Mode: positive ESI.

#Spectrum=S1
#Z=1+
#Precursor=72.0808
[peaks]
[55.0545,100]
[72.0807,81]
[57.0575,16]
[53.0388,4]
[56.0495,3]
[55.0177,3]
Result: Composition C4H10N+; not identified further. Retention time: 60 s.
Peaks:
  72.0807 C4H10N+ precursor
  55.0545 C4H7+ loss of NH3

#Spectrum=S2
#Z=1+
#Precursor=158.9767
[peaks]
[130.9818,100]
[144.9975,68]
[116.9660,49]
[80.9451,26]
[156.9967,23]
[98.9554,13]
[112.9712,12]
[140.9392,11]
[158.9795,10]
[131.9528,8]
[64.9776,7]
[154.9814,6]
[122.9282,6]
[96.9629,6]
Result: Likely inorganic or metal-containing ion. Retention time: 56 s.

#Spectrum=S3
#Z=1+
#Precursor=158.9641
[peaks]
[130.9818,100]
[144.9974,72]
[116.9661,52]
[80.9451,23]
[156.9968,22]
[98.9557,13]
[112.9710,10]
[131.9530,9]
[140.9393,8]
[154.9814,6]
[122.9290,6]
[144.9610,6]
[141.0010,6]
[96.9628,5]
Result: Likely inorganic or metal-containing ion. Retention time: 57 s.

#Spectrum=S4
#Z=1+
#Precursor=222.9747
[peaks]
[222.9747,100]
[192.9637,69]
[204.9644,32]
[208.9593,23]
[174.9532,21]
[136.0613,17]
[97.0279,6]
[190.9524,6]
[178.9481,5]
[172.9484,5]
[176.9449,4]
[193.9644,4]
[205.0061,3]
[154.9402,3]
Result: Likely inorganic or metal-containing ion. Retention time: 58 s.

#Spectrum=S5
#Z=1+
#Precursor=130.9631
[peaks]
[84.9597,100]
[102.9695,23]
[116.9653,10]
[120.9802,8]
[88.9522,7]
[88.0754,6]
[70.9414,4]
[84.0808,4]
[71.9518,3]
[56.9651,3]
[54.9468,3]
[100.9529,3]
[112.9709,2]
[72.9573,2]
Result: Likely inorganic or metal-containing ion. Retention time: 56 s.

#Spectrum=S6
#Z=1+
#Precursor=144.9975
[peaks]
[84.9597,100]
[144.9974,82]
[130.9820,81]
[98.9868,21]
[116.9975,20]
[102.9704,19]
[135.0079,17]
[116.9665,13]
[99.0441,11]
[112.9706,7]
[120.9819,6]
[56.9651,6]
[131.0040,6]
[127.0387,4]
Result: Likely inorganic or metal-containing ion. Retention time: 58 s.

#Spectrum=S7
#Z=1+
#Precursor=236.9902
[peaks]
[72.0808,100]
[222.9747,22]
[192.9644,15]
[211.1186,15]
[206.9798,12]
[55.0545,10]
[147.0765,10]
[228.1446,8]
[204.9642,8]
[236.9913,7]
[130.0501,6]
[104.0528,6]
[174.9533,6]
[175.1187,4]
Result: Likely inorganic or metal-containing ion. A better scan would help confirm this. Retention time: 57 s.

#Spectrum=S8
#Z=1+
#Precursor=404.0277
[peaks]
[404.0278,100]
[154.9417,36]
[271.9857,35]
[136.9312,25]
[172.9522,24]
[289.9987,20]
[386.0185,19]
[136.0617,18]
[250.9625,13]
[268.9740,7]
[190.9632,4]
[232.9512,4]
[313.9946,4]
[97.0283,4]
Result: Likely inorganic or metal-containing ion. Retention time: 60 s.

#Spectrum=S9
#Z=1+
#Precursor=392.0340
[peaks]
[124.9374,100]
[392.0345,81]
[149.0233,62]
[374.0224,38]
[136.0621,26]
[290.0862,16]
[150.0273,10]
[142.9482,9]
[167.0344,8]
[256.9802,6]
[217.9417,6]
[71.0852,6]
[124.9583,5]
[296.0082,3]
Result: Precursor loses H2O to 374.0224. Formula: undetermined. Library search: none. Retention time: 61 s.

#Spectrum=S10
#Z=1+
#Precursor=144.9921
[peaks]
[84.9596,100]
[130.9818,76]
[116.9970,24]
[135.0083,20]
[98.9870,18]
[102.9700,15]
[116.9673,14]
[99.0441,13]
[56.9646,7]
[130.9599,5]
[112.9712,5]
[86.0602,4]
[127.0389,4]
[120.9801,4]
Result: Likely inorganic or metal-containing ion. Retention time: 57 s.

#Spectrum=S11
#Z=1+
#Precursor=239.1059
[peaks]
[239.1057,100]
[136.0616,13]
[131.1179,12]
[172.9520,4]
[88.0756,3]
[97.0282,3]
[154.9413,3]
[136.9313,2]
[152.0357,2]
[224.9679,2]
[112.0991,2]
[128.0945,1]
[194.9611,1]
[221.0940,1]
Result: Composition C8H19N2O4S+; not identified further. Retention time: 61 s.

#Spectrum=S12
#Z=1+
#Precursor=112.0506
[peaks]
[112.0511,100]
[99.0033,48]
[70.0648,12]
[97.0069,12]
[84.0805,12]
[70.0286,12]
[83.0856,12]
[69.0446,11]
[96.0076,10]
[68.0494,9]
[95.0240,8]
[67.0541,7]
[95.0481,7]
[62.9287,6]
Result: Likely formula C4H5N3O ([M+H]+, ion C4H6N3O+). Retention time: 58 s.

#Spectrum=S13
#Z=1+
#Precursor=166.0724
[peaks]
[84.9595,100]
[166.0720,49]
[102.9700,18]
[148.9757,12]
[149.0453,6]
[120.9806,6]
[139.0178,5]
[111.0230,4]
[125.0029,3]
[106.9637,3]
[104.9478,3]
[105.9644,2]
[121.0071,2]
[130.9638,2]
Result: Ion formula probably C6H8N5O+. The call may need more than this one scan. Much of the strong signal is not assigned to this ion. Retention time: 59 s.

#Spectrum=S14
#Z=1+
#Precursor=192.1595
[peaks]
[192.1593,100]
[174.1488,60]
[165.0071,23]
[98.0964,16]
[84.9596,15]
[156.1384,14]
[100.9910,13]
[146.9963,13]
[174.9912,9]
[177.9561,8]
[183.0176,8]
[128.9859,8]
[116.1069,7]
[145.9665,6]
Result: [M+H]+ of C9H21NO3; a weak lead is Triisopropanolamine, CC(O)CN(CC(C)O)CC(C)O or something close to it. Retention time: 61 s.

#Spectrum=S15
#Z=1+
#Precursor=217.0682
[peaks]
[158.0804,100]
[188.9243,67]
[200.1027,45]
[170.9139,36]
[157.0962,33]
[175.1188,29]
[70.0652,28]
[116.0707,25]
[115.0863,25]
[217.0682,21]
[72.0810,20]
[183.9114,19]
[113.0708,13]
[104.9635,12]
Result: Formula: undetermined. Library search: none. Retention time: 56 s.

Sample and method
Organism or sample type: Mus musculus
Mass spectrometer: Q Exactive HF
Material: pancreatic islets
Project: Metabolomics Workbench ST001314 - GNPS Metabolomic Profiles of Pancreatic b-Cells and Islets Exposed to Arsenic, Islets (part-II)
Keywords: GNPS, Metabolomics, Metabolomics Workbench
